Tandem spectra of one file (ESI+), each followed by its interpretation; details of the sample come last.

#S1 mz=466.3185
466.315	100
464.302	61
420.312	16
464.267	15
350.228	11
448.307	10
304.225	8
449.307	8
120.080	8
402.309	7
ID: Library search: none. No confident formula. Mass differences fit H2O to 448.307, CH2O2 to 420.312. Eluted at 230 s.

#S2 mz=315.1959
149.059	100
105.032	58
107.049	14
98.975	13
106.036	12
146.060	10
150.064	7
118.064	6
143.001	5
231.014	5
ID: Tentative composition C18H28NaO3+. This ion alone may not settle the call. Eluted at 243 s.
Assigned peaks: 105.032 C7H5O+ | 107.049 C7H7O+ | 149.059 C9H9O2+

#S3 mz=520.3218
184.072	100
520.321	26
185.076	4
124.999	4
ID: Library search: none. Tentative formulas, best first: C27H47NNaO7+ (score 0.18, explains 100%). Eluted at 388 s.

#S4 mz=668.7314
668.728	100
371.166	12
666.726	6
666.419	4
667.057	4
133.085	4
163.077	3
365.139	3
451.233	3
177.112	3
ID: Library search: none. No confident formula. Eluted at 407 s.

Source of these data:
Organism: Homo sapiens
Instrument: maXis
Study design: Pregnant participants took a probiotic supplement intended to promote a vaginal microbiome associated with lower risk of spontaneous preterm birth. Vaginal swabs, rectal swabs and urine were collected before and after supplementation and profiled by untargeted LC-MS/MS.
Run details: material: vaginal swab; clinical group: pregnant; treatment: before probiotic supplement; method: C18 RP-UHPLC, positive, Bruker maXis Impact
Data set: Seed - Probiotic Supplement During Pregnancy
